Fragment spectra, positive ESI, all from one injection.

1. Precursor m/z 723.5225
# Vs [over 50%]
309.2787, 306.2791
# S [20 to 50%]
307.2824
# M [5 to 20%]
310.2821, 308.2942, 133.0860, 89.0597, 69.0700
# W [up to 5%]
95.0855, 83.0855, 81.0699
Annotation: Ion formula probably C38H75O12+. This scan alone may not settle the call. Some main peaks are unassigned, so the spectrum may be mixed. RT = 505 s

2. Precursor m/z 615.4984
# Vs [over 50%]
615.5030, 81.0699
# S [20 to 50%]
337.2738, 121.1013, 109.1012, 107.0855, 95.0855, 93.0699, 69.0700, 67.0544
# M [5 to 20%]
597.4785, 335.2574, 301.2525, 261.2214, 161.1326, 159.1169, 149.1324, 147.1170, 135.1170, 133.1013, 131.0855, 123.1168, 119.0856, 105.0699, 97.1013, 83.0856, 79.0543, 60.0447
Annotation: Small ions: 161.1326 C12H17+, 159.1169 C12H15+, 149.1324 C11H17+, 147.1170 C11H15+, 135.1170 C10H15+, 133.1013 C10H13+, 131.0855 C10H11+, 123.1168 C9H15+, 121.1013 C9H13+, 119.0856 C9H11+, 109.1012 C8H13+, 107.0855 C8H11+, 105.0699 C8H9+, 97.1013 C7H13+, 95.0855 C7H11+, 93.0699 C7H9+, 83.0856 C6H11+, 81.0699 C6H9+, 79.0543 C6H7+, 69.0700 C5H9+, 67.0544 C5H7+, 60.0447 C2H6NO+. RT = 505 s

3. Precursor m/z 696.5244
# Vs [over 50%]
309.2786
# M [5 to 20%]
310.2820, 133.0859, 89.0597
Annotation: Tentatively CCCCCCCCC=CCCCCCCCC(=O)OCCOCCOCCOCCOCCOCCOCCOCCOCCO or a related isomer (C36H70O11, [M+NH4]+). Class: Fatty Acyls. Estimated probability 0.65. RT = 506 s.
Peak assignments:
  89.0597 C4H9O2+
  133.0859 C6H13O3+
  309.2786 C20H37O2+
Chance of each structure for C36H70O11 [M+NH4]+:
  CCCCCCCCC=CCCCCCCCC(=O)OCCOCCOCCOCCOCCOCCOCCOCCOCCO (65%)
  other (35%)

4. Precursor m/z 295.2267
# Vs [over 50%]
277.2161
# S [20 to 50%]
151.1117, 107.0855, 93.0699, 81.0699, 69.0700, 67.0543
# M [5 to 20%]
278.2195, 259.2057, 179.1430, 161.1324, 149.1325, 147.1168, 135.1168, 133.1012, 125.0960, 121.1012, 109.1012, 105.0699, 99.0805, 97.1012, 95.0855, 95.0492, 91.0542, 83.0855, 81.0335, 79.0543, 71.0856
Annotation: A weak lead: FA 18:3;O, C18H30O3, [M+H]+. Estimated probability 0.56. RT = 506 s.
Peak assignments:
  67.0543 C5H7+
  69.0700 C5H9+
  71.0856 C5H11+
  79.0543 C6H7+
  81.0335 C5H5O+
  81.0699 C6H9+
  83.0855 C6H11+
  91.0542 C7H7+
  93.0699 C7H9+
  95.0492 C6H7O+
  95.0855 C7H11+
  97.1012 C7H13+
  99.0805 C6H11O+
  105.0699 C8H9+
  107.0855 C8H11+
  109.1012 C8H13+
  121.1012 C9H13+
  125.0960 C8H13O+
  133.1012 C10H13+
  135.1168 C10H15+
  147.1168 C11H15+
  149.1325 C11H17+
  151.1117 C10H15O+
  161.1324 C12H17+
  179.1430 C12H19O+
  259.2057 C18H27O+ (2 H2O lost)
  277.2161 C18H29O2+ (H2O lost)

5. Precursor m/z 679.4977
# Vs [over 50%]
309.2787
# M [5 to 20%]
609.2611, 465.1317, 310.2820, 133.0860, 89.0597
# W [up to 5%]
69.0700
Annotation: Tentatively CCCCCCCCC=CCCCCCCCC(=O)OCCOCCOCCOCCOCCOCCOCCOCCOCCO or a related isomer (C36H70O11, [M+H]+). Estimated probability 0.62. RT = 507 s.
Peak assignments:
  69.0700 C5H9+
  89.0597 C4H9O2+
  133.0860 C6H13O3+
  309.2787 C20H37O2+
Chance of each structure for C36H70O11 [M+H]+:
  CCCCCCCCC=CCCCCCCCC(=O)OCCOCCOCCOCCOCCOCCOCCOCCOCCO (62%)
  other (38%)

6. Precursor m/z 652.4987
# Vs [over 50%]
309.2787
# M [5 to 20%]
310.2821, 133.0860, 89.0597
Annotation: Tentatively CCCCCCCCC=CCCCCCCCC(=O)OCCOCCOCCOCCOCCOCCOCCOCCO or a related isomer (C34H66O10, [M+NH4]+). Class: Fatty Acyls. Estimated probability 0.59. RT = 508 s.
Peak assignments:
  309.2787 C20H37O2+
Chance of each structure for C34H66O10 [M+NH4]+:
  CCCCCCCCC=CCCCCCCCC(=O)OCCOCCOCCOCCOCCOCCOCCOCCO (59%)
  other (41%)

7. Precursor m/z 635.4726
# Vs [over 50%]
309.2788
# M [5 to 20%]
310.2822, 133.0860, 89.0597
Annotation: Tentatively CCCCCCCCC=CCCCCCCCC(=O)OCCOCCOCCOCCOCCOCCOCCOCCO or a related isomer (C34H66O10, [M+H]+). Class: Fatty Acyls. Estimated probability 0.66. RT = 508 s.
Peak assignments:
  309.2788 C20H37O2+
Chance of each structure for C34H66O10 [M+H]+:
  CCCCCCCCC=CCCCCCCCC(=O)OCCOCCOCCOCCOCCOCCOCCOCCO (66%)
  other (34%)

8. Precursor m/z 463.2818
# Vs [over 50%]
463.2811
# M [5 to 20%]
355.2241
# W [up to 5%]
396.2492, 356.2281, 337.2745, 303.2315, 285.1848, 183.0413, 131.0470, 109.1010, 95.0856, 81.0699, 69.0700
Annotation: [M+Na]+ of C28H40O4; best candidate, uncertain: Jiangxienone, CC(C)C(C)C=CC(C)C1CCC2C(=CC(=O)OC3(C)CCC=CC3=O)C(=O)CCC21C. Class: Prenol lipids. Estimated probability 0.66. RT = 509 s.
Peak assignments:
  69.0700 C5H9+
  81.0699 C6H9+
  95.0856 C7H11+
  109.1010 C8H13+
  131.0470 C7H8NaO+
  183.0413 C10H8NaO2+
  285.1848 C19H25O2+
  303.2315 C20H31O2+
  337.2745 C21H37O3+
  355.2241 C21H32NaO3+
  463.2811 C28H40NaO4+ (precursor)
Chance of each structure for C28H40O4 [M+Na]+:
  Jiangxienone, CC(C)C(C)C=CC(C)C1CCC2C(=CC(=O)OC3(C)CCC=CC3=O)C(=O)CCC21C (66%)
  other (34%)

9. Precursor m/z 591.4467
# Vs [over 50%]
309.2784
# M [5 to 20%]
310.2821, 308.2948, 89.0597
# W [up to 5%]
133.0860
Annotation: Likely formula C32H62O9 ([M+H]+, ion C32H63O9+). Estimated probability 0.81. RT = 509 s.
Peak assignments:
  309.2784 C20H37O2+
Chance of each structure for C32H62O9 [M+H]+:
  CCCCCCCCC=CCCCCCCCC(=O)OCCOCCOCCOCCOCCOCCOCCO (in silico) (20%)
  other (80%)

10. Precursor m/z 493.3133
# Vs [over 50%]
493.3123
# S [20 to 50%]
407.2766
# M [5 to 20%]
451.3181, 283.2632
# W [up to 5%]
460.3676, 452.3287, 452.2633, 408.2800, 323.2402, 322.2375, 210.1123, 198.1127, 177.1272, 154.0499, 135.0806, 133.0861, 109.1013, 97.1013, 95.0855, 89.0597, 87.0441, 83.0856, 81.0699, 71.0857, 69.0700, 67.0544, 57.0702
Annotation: Small ions: 154.0499 C7H8NO3+, 135.0806 C9H11O+, 133.0861 C6H13O3+, 109.1013 C8H13+, 95.0855 C7H11+, 89.0597 C4H9O2+, 87.0441 C4H7O2+, 83.0856 C6H11+, 81.0699 C6H9+, 69.0700 C5H9+, 67.0544 C5H7+, 57.0702 C4H9+. RT = 509 s

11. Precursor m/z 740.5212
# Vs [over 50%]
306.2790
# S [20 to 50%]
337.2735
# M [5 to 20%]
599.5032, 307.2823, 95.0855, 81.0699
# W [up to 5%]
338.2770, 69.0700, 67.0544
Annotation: Likely formula C41H74NO8P ([M+H]+, ion C41H75NO8P+). Class: Glycerophospholipids. Estimated probability 0.97. RT = 510 s.
Peak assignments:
  67.0544 C5H7+
  69.0700 C5H9+
  81.0699 C6H9+
  95.0855 C7H11+
  306.2790 C20H36NO+
  337.2735 C21H37O3+
  599.5032 C39H67O4+
Chance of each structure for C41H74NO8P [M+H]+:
  LNAPE 18:2/N-18:2, CCCCCC=CCC=CCCCCCCCC(=O)NCCOP(=O)(O)OCC(O)COC(=O)CCCCCCCC=CCC=CCCCCC (30%)
  other (70%)

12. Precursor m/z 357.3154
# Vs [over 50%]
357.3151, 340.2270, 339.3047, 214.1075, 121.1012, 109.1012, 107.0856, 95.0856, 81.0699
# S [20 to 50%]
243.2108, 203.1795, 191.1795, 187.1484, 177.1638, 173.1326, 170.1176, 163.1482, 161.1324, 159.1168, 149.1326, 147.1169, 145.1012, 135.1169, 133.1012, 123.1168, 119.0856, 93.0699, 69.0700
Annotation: Likely formula C25H40O ([M+H]+, ion C25H41O+). Estimated probability 0.74. RT = 511 s.
Peak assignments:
  69.0700 C5H9+
  81.0699 C6H9+
  93.0699 C7H9+
  95.0856 C7H11+
  107.0856 C8H11+
  109.1012 C8H13+
  119.0856 C9H11+
  121.1012 C9H13+
  123.1168 C9H15+
  133.1012 C10H13+
  135.1169 C10H15+
  145.1012 C11H13+
  147.1169 C11H15+
  149.1326 C11H17+
  159.1168 C12H15+
  161.1324 C12H17+
  163.1482 C12H19+
  173.1326 C13H17+
  177.1638 C13H21+
  187.1484 C14H19+
  191.1795 C14H23+
  203.1795 C15H23+
  243.2108 C18H27+
  339.3047 C25H39+ (H2O lost)
  357.3151 C25H41O+ (precursor)

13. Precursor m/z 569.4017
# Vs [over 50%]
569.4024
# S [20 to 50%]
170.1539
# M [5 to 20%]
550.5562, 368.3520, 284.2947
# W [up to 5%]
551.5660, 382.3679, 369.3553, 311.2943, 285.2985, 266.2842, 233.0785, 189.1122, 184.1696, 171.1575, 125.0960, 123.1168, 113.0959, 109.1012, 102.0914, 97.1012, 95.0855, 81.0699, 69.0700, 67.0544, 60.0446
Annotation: Ion formula probably C30H58NaO8+. Another ion of the same compound would help confirm this. RT = 512 s

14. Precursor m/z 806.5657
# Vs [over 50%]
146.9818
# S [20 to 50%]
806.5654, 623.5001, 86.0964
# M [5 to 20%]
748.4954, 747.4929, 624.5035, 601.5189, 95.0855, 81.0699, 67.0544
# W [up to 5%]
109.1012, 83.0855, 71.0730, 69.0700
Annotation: Likely formula C44H82NO8P ([M+Na]+, ion C44H82NNaO8P+). Class: Glycerophospholipids. Estimated probability 0.84. RT = 512 s.
Peak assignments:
  67.0544 C5H7+
  69.0700 C5H9+
  81.0699 C6H9+
  83.0855 C6H11+
  86.0964 C5H12N+
  95.0855 C7H11+
  109.1012 C8H13+
  146.9818 C2H5NaO4P+
  601.5189 C39H69O4+
  747.4929 C41H73NaO8P+ (C3H9N lost)
  806.5654 C44H82NNaO8P+ (precursor)

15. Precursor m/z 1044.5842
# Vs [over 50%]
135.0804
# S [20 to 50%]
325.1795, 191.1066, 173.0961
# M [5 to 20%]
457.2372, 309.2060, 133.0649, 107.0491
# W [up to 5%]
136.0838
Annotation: Likely formula C63H78O12 ([M+NH4]+, ion C63H82NO12+). Estimated probability 0.77. RT = 513 s.
Peak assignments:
  107.0491 C7H7O+
  133.0649 C9H9O+
  135.0804 C9H11O+
  173.0961 C12H13O+
  191.1066 C12H15O2+
  309.2060 C18H29O4+
  325.1795 C21H25O3+
  457.2372 C30H33O4+

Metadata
Source: Alternaria
Instrument: Q Exactive
Preparation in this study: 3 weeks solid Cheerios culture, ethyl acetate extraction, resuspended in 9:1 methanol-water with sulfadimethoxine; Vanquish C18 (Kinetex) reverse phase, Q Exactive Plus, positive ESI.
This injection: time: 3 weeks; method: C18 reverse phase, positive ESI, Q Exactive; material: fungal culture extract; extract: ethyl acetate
Project: Chemical and Genetic Fungal Diversity
MassIVE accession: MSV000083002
